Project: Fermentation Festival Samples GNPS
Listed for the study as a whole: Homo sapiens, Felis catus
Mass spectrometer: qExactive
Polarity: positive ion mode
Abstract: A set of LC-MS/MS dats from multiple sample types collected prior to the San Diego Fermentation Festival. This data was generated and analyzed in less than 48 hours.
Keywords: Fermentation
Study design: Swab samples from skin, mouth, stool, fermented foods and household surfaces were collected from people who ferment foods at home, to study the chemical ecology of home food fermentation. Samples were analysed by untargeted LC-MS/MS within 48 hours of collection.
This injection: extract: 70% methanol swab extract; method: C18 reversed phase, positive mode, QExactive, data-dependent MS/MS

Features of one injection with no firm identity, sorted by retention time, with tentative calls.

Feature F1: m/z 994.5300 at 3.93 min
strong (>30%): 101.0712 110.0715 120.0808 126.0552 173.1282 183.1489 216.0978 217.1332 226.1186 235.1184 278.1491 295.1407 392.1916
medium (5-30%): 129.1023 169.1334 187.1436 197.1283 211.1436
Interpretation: Small ions: 169.1334 C9H17N2O+, 129.1023 C6H13N2O+, 126.0552 C6H8NO2+, 120.0808 C8H10N+, 101.0712 C4H9N2O+. Possible markers: 120.0808 (phenylalanine immonium).

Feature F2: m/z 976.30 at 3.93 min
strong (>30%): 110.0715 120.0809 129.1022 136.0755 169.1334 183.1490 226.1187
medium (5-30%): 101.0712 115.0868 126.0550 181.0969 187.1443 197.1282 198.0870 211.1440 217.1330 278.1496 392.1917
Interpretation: Small ions: 169.1334 C9H17N2O+, 136.0755 C8H10NO+, 129.1022 C6H13N2O+, 126.0550 C6H8NO2+, 120.0809 C8H10N+, 115.0868 C5H11N2O+, 101.0712 C4H9N2O+. Possible markers: 136.0755 (tyrosine immonium), 120.0809 (phenylalanine immonium).

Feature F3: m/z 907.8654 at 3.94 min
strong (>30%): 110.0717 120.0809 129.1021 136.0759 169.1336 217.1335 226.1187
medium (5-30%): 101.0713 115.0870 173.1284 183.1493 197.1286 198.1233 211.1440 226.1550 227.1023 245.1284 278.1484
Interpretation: Small ions: 173.1284 C8H17N2O2+, 169.1336 C9H17N2O+, 136.0759 C8H10NO+, 129.1021 C6H13N2O+, 120.0809 C8H10N+, 115.0870 C5H11N2O+, 101.0713 C4H9N2O+. Possible markers: 136.0759 (tyrosine immonium), 120.0809 (phenylalanine immonium).

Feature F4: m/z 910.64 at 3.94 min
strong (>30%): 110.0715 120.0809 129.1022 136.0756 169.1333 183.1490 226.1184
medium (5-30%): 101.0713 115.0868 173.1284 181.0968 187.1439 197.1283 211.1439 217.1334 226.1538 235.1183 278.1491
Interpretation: Small ions: 173.1284 C8H17N2O2+, 169.1333 C9H17N2O+, 136.0756 C8H10NO+, 129.1022 C6H13N2O+, 120.0809 C8H10N+, 115.0868 C5H11N2O+, 101.0713 C4H9N2O+. Possible markers: 136.0756 (tyrosine immonium), 120.0809 (phenylalanine immonium).

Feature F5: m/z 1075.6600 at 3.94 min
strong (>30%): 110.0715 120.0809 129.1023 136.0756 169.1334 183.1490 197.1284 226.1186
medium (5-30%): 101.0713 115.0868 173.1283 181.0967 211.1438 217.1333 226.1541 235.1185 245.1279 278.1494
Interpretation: Small ions: 173.1283 C8H17N2O2+, 169.1334 C9H17N2O+, 136.0756 C8H10NO+, 129.1023 C6H13N2O+, 120.0809 C8H10N+, 115.0868 C5H11N2O+, 101.0713 C4H9N2O+. Possible markers: 136.0756 (tyrosine immonium), 120.0809 (phenylalanine immonium).

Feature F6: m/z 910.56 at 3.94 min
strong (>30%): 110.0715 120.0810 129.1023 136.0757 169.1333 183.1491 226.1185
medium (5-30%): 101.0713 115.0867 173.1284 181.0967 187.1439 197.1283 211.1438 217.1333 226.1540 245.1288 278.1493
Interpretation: Small ions: 173.1284 C8H17N2O2+, 169.1333 C9H17N2O+, 136.0757 C8H10NO+, 129.1023 C6H13N2O+, 120.0810 C8H10N+, 115.0867 C5H11N2O+, 101.0713 C4H9N2O+. Possible markers: 136.0757 (tyrosine immonium), 120.0810 (phenylalanine immonium).

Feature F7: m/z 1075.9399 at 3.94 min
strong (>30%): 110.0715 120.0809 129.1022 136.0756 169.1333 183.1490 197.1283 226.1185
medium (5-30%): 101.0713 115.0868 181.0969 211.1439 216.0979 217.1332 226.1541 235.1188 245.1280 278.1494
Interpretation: Small ions: 136.0756 C8H10NO+, 129.1022 C6H13N2O+, 120.0809 C8H10N+, 115.0868 C5H11N2O+, 101.0713 C4H9N2O+. Possible markers: 136.0756 (tyrosine immonium), 120.0809 (phenylalanine immonium).

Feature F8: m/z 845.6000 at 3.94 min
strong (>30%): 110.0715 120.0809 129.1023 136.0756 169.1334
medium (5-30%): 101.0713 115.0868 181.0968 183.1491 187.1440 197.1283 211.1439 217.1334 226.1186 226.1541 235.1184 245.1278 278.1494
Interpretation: Small ions: 169.1334 C9H17N2O+, 136.0756 C8H10NO+, 129.1023 C6H13N2O+, 120.0809 C8H10N+, 115.0868 C5H11N2O+, 101.0713 C4H9N2O+. Possible markers: 136.0756 (tyrosine immonium), 120.0809 (phenylalanine immonium).

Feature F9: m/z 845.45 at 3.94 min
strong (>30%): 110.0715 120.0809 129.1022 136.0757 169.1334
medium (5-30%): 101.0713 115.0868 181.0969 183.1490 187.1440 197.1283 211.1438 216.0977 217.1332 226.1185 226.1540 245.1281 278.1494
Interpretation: Small ions: 169.1334 C9H17N2O+, 136.0757 C8H10NO+, 129.1022 C6H13N2O+, 120.0809 C8H10N+, 115.0868 C5H11N2O+, 101.0713 C4H9N2O+. Possible markers: 136.0757 (tyrosine immonium), 120.0809 (phenylalanine immonium).

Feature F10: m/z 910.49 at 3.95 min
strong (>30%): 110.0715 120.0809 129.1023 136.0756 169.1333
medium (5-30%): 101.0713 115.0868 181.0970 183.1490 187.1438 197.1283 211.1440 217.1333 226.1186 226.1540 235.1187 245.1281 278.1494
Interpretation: Small ions: 169.1333 C9H17N2O+, 136.0756 C8H10NO+, 129.1023 C6H13N2O+, 120.0809 C8H10N+, 115.0868 C5H11N2O+, 101.0713 C4H9N2O+. Possible markers: 136.0756 (tyrosine immonium), 120.0809 (phenylalanine immonium).

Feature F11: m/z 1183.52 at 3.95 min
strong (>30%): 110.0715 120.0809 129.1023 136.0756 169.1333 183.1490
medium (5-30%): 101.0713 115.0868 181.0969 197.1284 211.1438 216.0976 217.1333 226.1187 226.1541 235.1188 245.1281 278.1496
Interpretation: Small ions: 169.1333 C9H17N2O+, 136.0756 C8H10NO+, 129.1023 C6H13N2O+, 120.0809 C8H10N+, 115.0868 C5H11N2O+, 101.0713 C4H9N2O+. Possible markers: 136.0756 (tyrosine immonium), 120.0809 (phenylalanine immonium).

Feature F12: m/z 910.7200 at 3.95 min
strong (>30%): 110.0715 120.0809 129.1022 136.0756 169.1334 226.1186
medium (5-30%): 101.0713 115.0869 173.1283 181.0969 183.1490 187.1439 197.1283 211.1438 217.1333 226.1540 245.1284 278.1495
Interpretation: Small ions: 173.1283 C8H17N2O2+, 169.1334 C9H17N2O+, 136.0756 C8H10NO+, 129.1022 C6H13N2O+, 120.0809 C8H10N+, 115.0869 C5H11N2O+, 101.0713 C4H9N2O+. Possible markers: 136.0756 (tyrosine immonium), 120.0809 (phenylalanine immonium).

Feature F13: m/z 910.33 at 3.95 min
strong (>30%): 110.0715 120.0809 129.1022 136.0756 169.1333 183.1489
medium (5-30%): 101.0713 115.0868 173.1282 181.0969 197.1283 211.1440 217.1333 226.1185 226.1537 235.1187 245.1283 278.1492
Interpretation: Small ions: 169.1333 C9H17N2O+, 136.0756 C8H10NO+, 129.1022 C6H13N2O+, 120.0809 C8H10N+, 115.0868 C5H11N2O+, 101.0713 C4H9N2O+. Possible markers: 136.0756 (tyrosine immonium), 120.0809 (phenylalanine immonium).

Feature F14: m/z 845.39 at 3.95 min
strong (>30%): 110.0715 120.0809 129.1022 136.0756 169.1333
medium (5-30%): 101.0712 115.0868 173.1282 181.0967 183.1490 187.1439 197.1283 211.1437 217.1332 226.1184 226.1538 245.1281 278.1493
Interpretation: Small ions: 173.1282 C8H17N2O2+, 136.0756 C8H10NO+, 129.1022 C6H13N2O+, 120.0809 C8H10N+, 115.0868 C5H11N2O+, 101.0712 C4H9N2O+. Possible markers: 136.0756 (tyrosine immonium), 120.0809 (phenylalanine immonium).

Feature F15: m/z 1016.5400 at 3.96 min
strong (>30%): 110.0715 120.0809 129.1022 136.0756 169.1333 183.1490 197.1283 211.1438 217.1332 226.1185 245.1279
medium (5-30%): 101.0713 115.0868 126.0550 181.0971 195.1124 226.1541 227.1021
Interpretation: Small ions: 136.0756 C8H10NO+, 129.1022 C6H13N2O+, 126.0550 C6H8NO2+, 120.0809 C8H10N+, 115.0868 C5H11N2O+, 101.0713 C4H9N2O+. Possible markers: 136.0756 (tyrosine immonium), 120.0809 (phenylalanine immonium).

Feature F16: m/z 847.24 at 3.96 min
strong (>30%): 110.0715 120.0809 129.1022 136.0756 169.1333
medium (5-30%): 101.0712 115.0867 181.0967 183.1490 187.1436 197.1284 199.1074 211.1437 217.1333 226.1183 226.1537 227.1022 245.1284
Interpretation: Small ions: 169.1333 C9H17N2O+, 136.0756 C8H10NO+, 129.1022 C6H13N2O+, 120.0809 C8H10N+, 115.0867 C5H11N2O+, 101.0712 C4H9N2O+. Possible markers: 136.0756 (tyrosine immonium), 120.0809 (phenylalanine immonium).

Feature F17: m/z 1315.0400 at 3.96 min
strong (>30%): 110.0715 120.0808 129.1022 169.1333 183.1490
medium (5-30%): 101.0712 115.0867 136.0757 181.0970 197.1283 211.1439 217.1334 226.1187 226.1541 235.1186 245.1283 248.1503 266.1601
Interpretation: Small ions: 169.1333 C9H17N2O+, 136.0757 C8H10NO+, 129.1022 C6H13N2O+, 120.0808 C8H10N+, 115.0867 C5H11N2O+, 101.0712 C4H9N2O+. Possible markers: 136.0757 (tyrosine immonium), 120.0808 (phenylalanine immonium).

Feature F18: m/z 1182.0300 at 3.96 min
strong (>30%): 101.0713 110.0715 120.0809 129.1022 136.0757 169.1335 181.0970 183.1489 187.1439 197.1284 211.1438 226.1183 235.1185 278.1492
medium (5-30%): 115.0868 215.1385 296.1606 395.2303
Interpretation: Small ions: 169.1335 C9H17N2O+, 136.0757 C8H10NO+, 129.1022 C6H13N2O+, 120.0809 C8H10N+, 115.0868 C5H11N2O+, 101.0713 C4H9N2O+. Possible markers: 136.0757 (tyrosine immonium), 120.0809 (phenylalanine immonium).

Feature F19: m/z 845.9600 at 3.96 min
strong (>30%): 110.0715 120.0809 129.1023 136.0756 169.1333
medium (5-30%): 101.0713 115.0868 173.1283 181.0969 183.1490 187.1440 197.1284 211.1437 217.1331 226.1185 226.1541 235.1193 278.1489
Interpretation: Small ions: 173.1283 C8H17N2O2+, 169.1333 C9H17N2O+, 136.0756 C8H10NO+, 129.1023 C6H13N2O+, 120.0809 C8H10N+, 115.0868 C5H11N2O+, 101.0713 C4H9N2O+. Possible markers: 136.0756 (tyrosine immonium), 120.0809 (phenylalanine immonium).

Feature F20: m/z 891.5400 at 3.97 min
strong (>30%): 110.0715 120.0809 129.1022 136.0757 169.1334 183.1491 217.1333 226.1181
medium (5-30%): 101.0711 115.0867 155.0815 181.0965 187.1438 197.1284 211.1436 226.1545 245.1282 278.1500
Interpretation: Small ions: 169.1334 C9H17N2O+, 155.0815 C7H11N2O2+, 136.0757 C8H10NO+, 129.1022 C6H13N2O+, 120.0809 C8H10N+, 115.0867 C5H11N2O+, 101.0711 C4H9N2O+. Possible markers: 136.0757 (tyrosine immonium), 120.0809 (phenylalanine immonium).

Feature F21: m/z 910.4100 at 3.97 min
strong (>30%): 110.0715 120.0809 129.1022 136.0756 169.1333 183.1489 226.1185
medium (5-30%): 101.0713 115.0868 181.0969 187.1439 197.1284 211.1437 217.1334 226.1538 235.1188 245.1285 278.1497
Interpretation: Small ions: 136.0756 C8H10NO+, 129.1022 C6H13N2O+, 120.0809 C8H10N+, 115.0868 C5H11N2O+, 101.0713 C4H9N2O+. Possible markers: 136.0756 (tyrosine immonium), 120.0809 (phenylalanine immonium).

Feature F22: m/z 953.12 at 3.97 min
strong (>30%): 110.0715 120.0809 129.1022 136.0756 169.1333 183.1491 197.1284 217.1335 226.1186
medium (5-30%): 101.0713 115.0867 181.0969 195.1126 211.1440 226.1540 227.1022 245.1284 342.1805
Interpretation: Small ions: 169.1333 C9H17N2O+, 136.0756 C8H10NO+, 129.1022 C6H13N2O+, 120.0809 C8H10N+, 115.0867 C5H11N2O+, 101.0713 C4H9N2O+. Possible markers: 136.0756 (tyrosine immonium), 120.0809 (phenylalanine immonium).

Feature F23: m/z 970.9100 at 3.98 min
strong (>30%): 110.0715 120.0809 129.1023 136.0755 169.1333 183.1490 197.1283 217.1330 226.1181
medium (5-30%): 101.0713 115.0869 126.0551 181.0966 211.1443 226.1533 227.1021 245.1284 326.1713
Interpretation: Small ions: 136.0755 C8H10NO+, 129.1023 C6H13N2O+, 126.0551 C6H8NO2+, 120.0809 C8H10N+, 115.0869 C5H11N2O+, 101.0713 C4H9N2O+. Possible markers: 136.0755 (tyrosine immonium), 120.0809 (phenylalanine immonium).

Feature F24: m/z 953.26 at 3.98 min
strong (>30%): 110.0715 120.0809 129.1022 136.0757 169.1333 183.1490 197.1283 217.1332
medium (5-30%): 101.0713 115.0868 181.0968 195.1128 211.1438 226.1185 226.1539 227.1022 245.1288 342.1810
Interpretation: Small ions: 169.1333 C9H17N2O+, 136.0757 C8H10NO+, 129.1022 C6H13N2O+, 120.0809 C8H10N+, 115.0868 C5H11N2O+, 101.0713 C4H9N2O+. Possible markers: 136.0757 (tyrosine immonium), 120.0809 (phenylalanine immonium).

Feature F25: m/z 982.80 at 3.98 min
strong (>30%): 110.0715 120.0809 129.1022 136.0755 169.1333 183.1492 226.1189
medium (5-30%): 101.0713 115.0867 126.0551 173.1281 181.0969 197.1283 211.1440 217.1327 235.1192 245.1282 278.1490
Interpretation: Small ions: 136.0755 C8H10NO+, 129.1022 C6H13N2O+, 126.0551 C6H8NO2+, 120.0809 C8H10N+, 115.0867 C5H11N2O+, 101.0713 C4H9N2O+. Possible markers: 136.0755 (tyrosine immonium), 120.0809 (phenylalanine immonium).
